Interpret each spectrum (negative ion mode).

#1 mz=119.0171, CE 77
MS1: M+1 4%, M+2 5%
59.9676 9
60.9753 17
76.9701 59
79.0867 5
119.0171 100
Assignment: Mass differences fit C3H6 to 76.9701. Fragments: 76.9701 CHO2S-, 60.9753 CHOS-. Best ion formula, uncertain: C4H7O2S-. Likely class: Sulfonyls. Retention time: 805 s.

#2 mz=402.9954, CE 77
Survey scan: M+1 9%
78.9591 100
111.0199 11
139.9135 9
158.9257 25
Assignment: Main product ions: 111.0199 C4H3N2O2-, 78.9591 O3P-. Likely Uridine 5'-diphosphate, O=c1ccn(C2OC(COP(=O)(O)OP(=O)(O)O)C(O)C2O)c(=O)[nH]1 (C9H14N2O12P2, [M-H]-). Likely class: Pyrimidine nucleotides. Retention time: 803 s.
Chance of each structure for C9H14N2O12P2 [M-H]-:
- Uridine 5'-diphosphate, O=c1ccn(C2OC(COP(=O)(O)OP(=O)(O)O)C(O)C2O)c(=O)[nH]1 (0.72)
- none of these (0.28)

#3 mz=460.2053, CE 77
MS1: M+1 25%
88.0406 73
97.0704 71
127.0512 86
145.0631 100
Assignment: Ion formula C18H30N5O9-; adduct and structure open. This scan alone may not settle the call. Retention time: 803 s.

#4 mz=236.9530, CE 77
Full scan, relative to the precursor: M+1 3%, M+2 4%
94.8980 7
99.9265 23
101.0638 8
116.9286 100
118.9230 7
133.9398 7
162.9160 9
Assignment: Likely inorganic or metal-containing ion. This scan alone may not settle the call. Retention time: 805 s.

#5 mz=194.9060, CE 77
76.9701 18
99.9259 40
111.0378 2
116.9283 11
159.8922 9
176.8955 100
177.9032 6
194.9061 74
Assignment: Likely inorganic or metal-containing ion. Retention time: 807 s.

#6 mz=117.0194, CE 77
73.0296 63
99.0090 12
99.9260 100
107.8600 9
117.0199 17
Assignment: Mass differences fit CO2 to 73.0296. Assigned ions: 99.0090 C4H3O3-, 73.0296 C3H5O2-. Ion formula C4H5O4-; adduct and structure open. The spectrum may be mixed. Retention time: 802 s.

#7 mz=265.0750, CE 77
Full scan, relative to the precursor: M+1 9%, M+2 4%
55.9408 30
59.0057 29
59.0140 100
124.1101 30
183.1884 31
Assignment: Ion formula C10H17O6S-; adduct and structure open. This scan alone may not settle the call. Retention time: 803 s.

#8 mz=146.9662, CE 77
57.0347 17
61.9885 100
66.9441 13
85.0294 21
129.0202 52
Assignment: No annotation. The spectrum may be mixed. Retention time: 807 s.

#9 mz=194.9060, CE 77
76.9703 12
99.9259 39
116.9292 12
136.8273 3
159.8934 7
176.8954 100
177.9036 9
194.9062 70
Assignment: Likely inorganic or metal-containing ion. Retention time: 804 s.

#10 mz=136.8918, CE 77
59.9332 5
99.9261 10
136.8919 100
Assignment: Likely inorganic or metal-containing ion. This scan alone may not settle the call. The spectrum may be mixed. Retention time: 805 s.

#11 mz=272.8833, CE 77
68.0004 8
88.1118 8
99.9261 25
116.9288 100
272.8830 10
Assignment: Likely inorganic or metal-containing ion. Retention time: 803 s.

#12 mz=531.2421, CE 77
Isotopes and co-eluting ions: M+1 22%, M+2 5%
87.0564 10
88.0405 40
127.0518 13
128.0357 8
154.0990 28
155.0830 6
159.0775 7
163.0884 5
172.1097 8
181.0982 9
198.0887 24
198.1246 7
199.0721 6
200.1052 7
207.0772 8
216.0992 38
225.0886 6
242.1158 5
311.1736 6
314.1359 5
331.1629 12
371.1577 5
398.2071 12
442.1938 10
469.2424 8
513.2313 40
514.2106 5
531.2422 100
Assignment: Mass differences fit H2O to 513.2313. Fragments: 513.2313 C21H33N6O9-, 216.0992 C8H14N3O4-, 198.0887 C8H12N3O3-, 154.0990 C7H12N3O-, 127.0518 C5H7N2O2-, 88.0405 C3H6NO2-. [M-H]- of C21H36N6O10; a weak lead is CC(N)C(=O)NC(CCC(=O)NC(CCCC(N)C(=O)O)C(=O)NC(C)C(=O)NC(C)C(=O)O)C(=O)O or something close to it. Likely class: Carboxylic acids and derivatives. Retention time: 806 s.
Chance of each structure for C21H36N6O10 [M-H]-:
- CC(N)C(=O)NC(CCC(=O)NC(CCCC(N)C(=O)O)C(=O)NC(C)C(=O)NC(C)C(=O)O)C(=O)O (0.26)
- none of these (0.74)

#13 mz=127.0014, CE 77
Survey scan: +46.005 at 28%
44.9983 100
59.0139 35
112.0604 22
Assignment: Likely salt cluster ion: C3H4O4Na-. This scan alone may not settle the call. Retention time: 807 s.

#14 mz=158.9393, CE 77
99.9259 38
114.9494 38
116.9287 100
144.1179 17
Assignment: Likely metal adduct ion. Retention time: 805 s.

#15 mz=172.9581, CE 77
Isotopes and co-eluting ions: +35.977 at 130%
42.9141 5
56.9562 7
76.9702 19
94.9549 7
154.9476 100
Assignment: Likely inorganic or metal-containing ion. Retention time: 804 s.

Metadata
Organism or sample type: Escherichia coli
MS platform: Thermo Orbitrap Exploris 240
Preparation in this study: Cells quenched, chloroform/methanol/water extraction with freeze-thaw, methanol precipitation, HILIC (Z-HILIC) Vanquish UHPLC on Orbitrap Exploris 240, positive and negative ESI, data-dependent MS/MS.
Dose: 4x MIC
Material: bacterial cell pellet
Strain: clinical isolate
Time: 4 h
Dataset: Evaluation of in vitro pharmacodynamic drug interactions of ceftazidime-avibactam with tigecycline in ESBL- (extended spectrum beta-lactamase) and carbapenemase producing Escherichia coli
